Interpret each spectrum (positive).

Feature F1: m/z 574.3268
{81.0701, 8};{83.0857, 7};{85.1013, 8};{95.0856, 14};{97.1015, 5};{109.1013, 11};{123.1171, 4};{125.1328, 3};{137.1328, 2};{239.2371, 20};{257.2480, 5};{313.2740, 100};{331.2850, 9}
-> Tentatively the lipid SQMG 16:0 (C25H48O11S, [M+NH4]+). Estimated probability 0.59. Observed at 5.3 min.
Assigned peaks: m/z 331.2850 C19H39O4+; m/z 313.2740 C19H37O3+; m/z 257.2480 C16H33O2+; m/z 239.2371 C16H31O+; m/z 123.1171 C9H15+; m/z 109.1013 C8H13+; m/z 97.1015 C7H13+; m/z 95.0856 C7H11+; m/z 85.1013 C6H13+; m/z 83.0857 C6H11+; m/z 81.0701 C6H9+

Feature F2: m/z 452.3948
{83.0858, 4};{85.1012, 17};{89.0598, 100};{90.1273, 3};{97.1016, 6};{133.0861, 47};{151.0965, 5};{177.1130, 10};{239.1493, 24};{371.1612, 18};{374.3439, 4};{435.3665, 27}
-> [M+NH4]+ of C24H50O6; a weak lead is CCCCCCCCCCCCCCOCCOCCOCCOCCOCCO or something close to it. Estimated probability 0.63. Observed at 5.5 min.
Candidates for C24H50O6 [M+NH4]+, with the chance of each: 0.63 CCCCCCCCCCCCCCOCCOCCOCCOCCOCCO; 0.37 other
Assigned peaks: m/z 239.1493 C10H23O6+; m/z 151.0965 C6H15O4+; m/z 97.1016 C7H13+; m/z 85.1012 C6H13+; m/z 83.0858 C6H11+

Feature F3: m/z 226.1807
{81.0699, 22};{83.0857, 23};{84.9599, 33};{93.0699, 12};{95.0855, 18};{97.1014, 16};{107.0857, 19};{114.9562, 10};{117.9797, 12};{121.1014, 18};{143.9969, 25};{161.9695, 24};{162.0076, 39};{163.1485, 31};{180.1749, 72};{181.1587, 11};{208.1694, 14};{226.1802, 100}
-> Ion formula probably C13H24NO2+. Estimated probability 0.80. Observed at 4.8 min.
Assigned peaks: m/z 226.1802 C13H24NO2+ precursor; m/z 208.1694 C13H22NO+ (H2O lost); m/z 181.1587 C12H21O+ (CH3NO lost); m/z 180.1749 C12H22N+ (CH2O2 lost); m/z 163.1485 C12H19+ (CH5NO2 lost); m/z 121.1014 C9H13+ (C4H11NO2 lost); m/z 107.0857 C8H11+ (C5H13NO2 lost); m/z 97.1014 C7H13+ (C6H11NO2 lost); m/z 95.0855 C7H11+ (C6H13NO2 lost); m/z 93.0699 C7H9+ (C6H15NO2 lost); m/z 83.0857 C6H11+ (C7H13NO2 lost); m/z 81.0699 C6H9+ (C7H15NO2 lost)

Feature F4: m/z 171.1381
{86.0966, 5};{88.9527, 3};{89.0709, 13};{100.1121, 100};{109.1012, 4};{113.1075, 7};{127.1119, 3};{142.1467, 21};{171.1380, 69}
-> C10H19O2+; most likely C10H18O2 as [M+H]+. No structure assigned. Some main peaks are unassigned, so the spectrum may be mixed. Observed at 5.5 min.

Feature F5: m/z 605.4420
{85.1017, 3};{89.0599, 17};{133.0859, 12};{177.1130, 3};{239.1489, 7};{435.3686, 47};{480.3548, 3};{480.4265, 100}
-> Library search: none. Formula: undetermined. By mass alone: 133.0859 C6H13O3+, 89.0599 C4H9O2+. Observed at 5.5 min.

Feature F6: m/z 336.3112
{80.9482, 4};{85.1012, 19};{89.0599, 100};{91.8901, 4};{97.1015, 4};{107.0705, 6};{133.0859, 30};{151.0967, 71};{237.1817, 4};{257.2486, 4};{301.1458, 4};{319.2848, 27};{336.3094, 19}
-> [M+NH4]+ of C18H38O4; a weak lead is Triethylene Glycol Monododecyl Ether, CCCCCCCCCCCCOCCOCCOCCO or something close to it. Class: Organooxygen compounds. Estimated probability 0.60. Observed at 5.6 min.
Candidates for C18H38O4 [M+NH4]+, with the chance of each: 0.60 Triethylene Glycol Monododecyl Ether, CCCCCCCCCCCCOCCOCCOCCO; 0.06 2-[2-[2-(10-methylundecoxy)ethoxy]ethoxy]ethanol, CC(C)CCCCCCCCCOCCOCCOCCO; 0.05 2-[2-[2-(3-methylundecoxy)ethoxy]ethoxy]ethanol, CCCCCCCCC(C)CCOCCOCCOCCO; 0.04 2-[2-[2-(9-methylundecoxy)ethoxy]ethoxy]ethanol, CCC(C)CCCCCCCCOCCOCCOCCO; 0.03 2-[2-[2-(5-methylundecoxy)ethoxy]ethoxy]ethanol, CCCCCCC(C)CCCCOCCOCCOCCO; 0.22 other
Assigned peaks: m/z 336.3094 C18H42NO4+ precursor; m/z 319.2848 C18H39O4+ (NH3 lost); m/z 151.0967 C6H15O4+ (C12H27N lost); m/z 107.0705 C4H11O3+; m/z 85.1012 C6H13+

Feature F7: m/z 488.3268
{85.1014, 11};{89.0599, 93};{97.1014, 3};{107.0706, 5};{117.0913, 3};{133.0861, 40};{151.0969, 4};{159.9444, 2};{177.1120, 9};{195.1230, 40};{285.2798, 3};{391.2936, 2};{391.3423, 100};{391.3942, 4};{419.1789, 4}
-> [M+NH4]+ of C22H46O8S; a weak lead is CCCCCCCCCCCCCCOCCOCCOCCOCCOS(=O)(=O)O or something close to it. Class: Organic sulfuric acids and derivatives. Estimated probability 0.52. Observed at 5.2 min.
Candidates for C22H46O8S [M+NH4]+, with the chance of each: 0.47 CCCCCCCCCCCCCCOCCOCCOCCOCCOS(=O)(=O)O; 0.53 other
Assigned peaks: m/z 391.3423 C22H47O5+ (H3NO3S lost); m/z 195.1230 C8H19O5+; m/z 177.1120 C8H17O4+; m/z 151.0969 C6H15O4+; m/z 133.0861 C6H13O3+; m/z 107.0706 C4H11O3+; m/z 89.0599 C4H9O2+; m/z 85.1014 C6H13+

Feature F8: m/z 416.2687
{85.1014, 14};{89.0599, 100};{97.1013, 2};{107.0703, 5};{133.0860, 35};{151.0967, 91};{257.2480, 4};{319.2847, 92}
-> [M+NH4]+ of C18H38O7S; probably 2-[2-(2-dodecoxyethoxy)ethoxy]ethyl hydrogen sulfate, CCCCCCCCCCCCOCCOCCOCCOS(=O)(=O)O or a near isomer. Class: Organic sulfuric acids and derivatives. Estimated probability 0.70. Observed at 5.5 min.
Candidates for C18H38O7S [M+NH4]+, with the chance of each: 0.70 2-[2-(2-dodecoxyethoxy)ethoxy]ethyl hydrogen sulfate, CCCCCCCCCCCCOCCOCCOCCOS(=O)(=O)O; 0.30 other
Assigned peaks: m/z 319.2847 C18H39O4+ (H3NO3S lost); m/z 257.2480 C16H33O2+ (C2H9NO5S lost); m/z 151.0967 C6H15O4+; m/z 133.0860 C6H13O3+; m/z 107.0703 C4H11O3+; m/z 89.0599 C4H9O2+; m/z 85.1014 C6H13+

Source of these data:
Acquired on: Q Exactive
Study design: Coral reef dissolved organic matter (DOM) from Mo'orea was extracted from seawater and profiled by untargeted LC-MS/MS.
Method: Q Exactive LC-MS/MS, PPL extract
Run type: blank
Data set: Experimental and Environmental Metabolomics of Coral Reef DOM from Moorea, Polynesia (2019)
